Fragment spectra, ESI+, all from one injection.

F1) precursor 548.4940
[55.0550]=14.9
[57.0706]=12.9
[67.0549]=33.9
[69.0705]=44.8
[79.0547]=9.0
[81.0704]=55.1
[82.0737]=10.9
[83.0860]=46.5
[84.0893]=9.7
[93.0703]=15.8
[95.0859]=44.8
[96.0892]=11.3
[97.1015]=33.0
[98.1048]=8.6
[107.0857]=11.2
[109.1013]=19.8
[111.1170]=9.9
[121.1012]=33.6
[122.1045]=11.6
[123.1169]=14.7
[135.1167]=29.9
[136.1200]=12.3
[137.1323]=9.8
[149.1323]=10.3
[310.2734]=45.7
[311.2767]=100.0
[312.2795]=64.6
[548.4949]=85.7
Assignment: Low-mass fragments fit 149.1323 C11H17+, 137.1323 C10H17+, 135.1167 C10H15+, 123.1169 C9H15+, 121.1012 C9H13+, 111.1170 C8H15+, 109.1013 C8H13+, 107.0857 C8H11+, 97.1015 C7H13+, 95.0859 C7H11+, 93.0703 C7H9+, 83.0860 C6H11+, 81.0704 C6H9+, 79.0547 C6H7+, 69.0705 C5H9+, 67.0549 C5H7+. tR 1208 s.

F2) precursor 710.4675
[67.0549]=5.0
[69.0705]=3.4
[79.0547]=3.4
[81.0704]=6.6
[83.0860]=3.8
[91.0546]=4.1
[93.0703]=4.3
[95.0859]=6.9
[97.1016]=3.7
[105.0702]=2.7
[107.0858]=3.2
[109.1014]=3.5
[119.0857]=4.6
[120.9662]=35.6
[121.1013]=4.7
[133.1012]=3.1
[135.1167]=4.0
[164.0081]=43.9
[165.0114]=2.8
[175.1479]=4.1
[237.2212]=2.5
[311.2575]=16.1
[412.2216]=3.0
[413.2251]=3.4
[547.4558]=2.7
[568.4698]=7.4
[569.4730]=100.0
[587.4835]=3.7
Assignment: Low-mass fragments fit 95.0859 C7H11+, 81.0704 C6H9+. tR 1208 s.

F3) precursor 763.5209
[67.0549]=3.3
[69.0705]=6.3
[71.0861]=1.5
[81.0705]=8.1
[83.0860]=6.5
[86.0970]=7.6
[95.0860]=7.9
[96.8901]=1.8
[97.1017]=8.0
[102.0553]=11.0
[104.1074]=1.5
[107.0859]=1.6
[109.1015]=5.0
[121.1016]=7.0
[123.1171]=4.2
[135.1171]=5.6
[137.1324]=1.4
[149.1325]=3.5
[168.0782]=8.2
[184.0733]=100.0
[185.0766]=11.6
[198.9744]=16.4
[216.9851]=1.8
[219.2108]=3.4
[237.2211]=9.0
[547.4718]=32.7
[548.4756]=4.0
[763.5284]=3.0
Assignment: Low-mass fragments fit 135.1171 C10H15+, 121.1016 C9H13+, 102.0553 C4H8NO2+, 97.1017 C7H13+, 95.0860 C7H11+, 86.0970 C5H12N+, 83.0860 C6H11+, 81.0705 C6H9+, 69.0705 C5H9+. tR 1218 s.

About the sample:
Organism listed for the study: Bathymodiolus antarcticus|1684310
Mass spectrometer: Q Exactive
Preparation in this study: Gill filament tissue extracts analysed by UPLC-MS/MS on a Q Exactive.
This injection: material: gill filament
Dataset: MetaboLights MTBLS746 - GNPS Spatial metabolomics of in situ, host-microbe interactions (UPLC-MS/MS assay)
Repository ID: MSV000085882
